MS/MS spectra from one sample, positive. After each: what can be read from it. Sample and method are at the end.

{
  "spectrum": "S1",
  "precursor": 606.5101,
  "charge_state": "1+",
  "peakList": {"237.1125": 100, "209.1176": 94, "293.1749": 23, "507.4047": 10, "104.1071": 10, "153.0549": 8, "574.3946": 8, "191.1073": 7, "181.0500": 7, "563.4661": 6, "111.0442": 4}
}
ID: Ion formula probably C37H68NO5+. Estimated probability 0.75. Retention 12.1 min.
Annotated peaks: 563.4661: C35H63O5+ (C2H5N lost) | 507.4047: C31H55O5+ (C6H13N lost) | 293.1749: C17H25O4+ | 237.1125: C13H17O4+ | 209.1176: C12H17O3+ | 191.1073: C12H15O2+ | 181.0500: C9H9O4+ | 153.0549: C8H9O3+ | 111.0442: C6H7O2+

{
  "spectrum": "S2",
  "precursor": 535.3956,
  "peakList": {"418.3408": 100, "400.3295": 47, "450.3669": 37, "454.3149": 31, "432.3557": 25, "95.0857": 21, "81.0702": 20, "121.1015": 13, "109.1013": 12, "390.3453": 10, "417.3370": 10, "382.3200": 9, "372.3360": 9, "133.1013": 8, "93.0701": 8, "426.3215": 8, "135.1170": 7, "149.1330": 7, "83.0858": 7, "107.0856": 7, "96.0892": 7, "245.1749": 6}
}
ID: Ion formula probably C29H57ClNO5+. The selected precursor is its M+1 isotope peak. Retention 12.1 min.

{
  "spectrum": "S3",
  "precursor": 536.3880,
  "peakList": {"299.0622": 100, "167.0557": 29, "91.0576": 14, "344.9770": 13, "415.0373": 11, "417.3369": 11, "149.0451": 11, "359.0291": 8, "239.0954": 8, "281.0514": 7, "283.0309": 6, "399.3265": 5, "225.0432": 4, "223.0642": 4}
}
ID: Likely siloxane background ion. Estimated probability 0.95. Retention 12.1 min.

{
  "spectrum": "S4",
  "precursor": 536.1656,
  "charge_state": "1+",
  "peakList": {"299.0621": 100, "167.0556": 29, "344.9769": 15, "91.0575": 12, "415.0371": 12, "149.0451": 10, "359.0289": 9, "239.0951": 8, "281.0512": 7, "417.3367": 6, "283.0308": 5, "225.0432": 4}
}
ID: Likely siloxane background ion. Estimated probability 0.95. Retention 12.2 min.

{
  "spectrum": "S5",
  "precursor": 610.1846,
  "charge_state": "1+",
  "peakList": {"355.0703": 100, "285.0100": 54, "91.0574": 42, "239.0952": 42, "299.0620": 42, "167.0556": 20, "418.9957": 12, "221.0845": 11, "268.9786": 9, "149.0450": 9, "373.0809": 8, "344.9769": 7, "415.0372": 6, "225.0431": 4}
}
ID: Likely siloxane background ion. Estimated probability 0.95. Retention 12.2 min.

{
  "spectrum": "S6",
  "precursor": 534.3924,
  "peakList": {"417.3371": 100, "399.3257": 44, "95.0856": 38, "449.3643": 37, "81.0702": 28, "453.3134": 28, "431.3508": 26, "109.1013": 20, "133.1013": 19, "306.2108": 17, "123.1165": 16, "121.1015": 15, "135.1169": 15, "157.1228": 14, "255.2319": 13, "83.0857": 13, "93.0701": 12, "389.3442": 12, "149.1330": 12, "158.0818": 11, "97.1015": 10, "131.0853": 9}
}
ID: Ion formula probably C29H57ClNO5+. Estimated probability 0.75. Retention 12.2 min.
Annotated peaks: 453.3134: C27H46ClO3+ (C2H11NO2 lost) | 255.2319: C16H31O2+ | 158.0818: C7H12NO3+ | 157.1228: C9H17O2+ | 149.1330: C11H17+ | 135.1169: C10H15+ | 133.1013: C10H13+ | 131.0853: C10H11+ | 123.1165: C9H15+ | 121.1015: C9H13+ | 109.1013: C8H13+ | 97.1015: C7H13+ | 95.0856: C7H11+ | 93.0701: C7H9+ | 83.0857: C6H11+ | 81.0702: C6H9+

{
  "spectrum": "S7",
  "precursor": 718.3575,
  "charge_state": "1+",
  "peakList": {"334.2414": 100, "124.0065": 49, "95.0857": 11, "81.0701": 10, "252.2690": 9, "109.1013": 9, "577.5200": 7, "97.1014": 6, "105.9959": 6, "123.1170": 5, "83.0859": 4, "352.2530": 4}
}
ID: Fragments with one fitting formula: 109.1013 C8H13+, 97.1014 C7H13+, 95.0857 C7H11+, 81.0701 C6H9+. Retention 12.2 min.

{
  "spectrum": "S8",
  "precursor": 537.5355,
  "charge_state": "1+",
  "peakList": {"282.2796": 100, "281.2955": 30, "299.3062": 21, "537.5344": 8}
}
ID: [M+H]+ of C34H68N2O2; probably N-[2-(hexadecanoylamino)ethyl]hexadecanamide, CCCCCCCCCCCCCCCC(=O)NCCNC(=O)CCCCCCCCCCCCCCC or a near isomer. Estimated probability 0.73. Retention 12.3 min.
Annotated peaks: 537.5344: C34H69N2O2+ (precursor) | 299.3062: C18H39N2O+ | 282.2796: C18H36NO+ | 281.2955: C18H37N2+
Candidates for C34H68N2O2 [M+H]+, with the chance of each: 0.73 N-[2-(hexadecanoylamino)ethyl]hexadecanamide, CCCCCCCCCCCCCCCC(=O)NCCNC(=O)CCCCCCCCCCCCCCC | 0.04 2-hexyl-N-[2-(2-hexyldecanoylamino)ethyl]decanamide, CCCCCCCCC(CCCCCC)C(=O)NCCNC(=O)C(CCCCCC)CCCCCCCC | 0.23 none of these

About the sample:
Source given for the study: environmental samples
MS platform: Q Exactive
This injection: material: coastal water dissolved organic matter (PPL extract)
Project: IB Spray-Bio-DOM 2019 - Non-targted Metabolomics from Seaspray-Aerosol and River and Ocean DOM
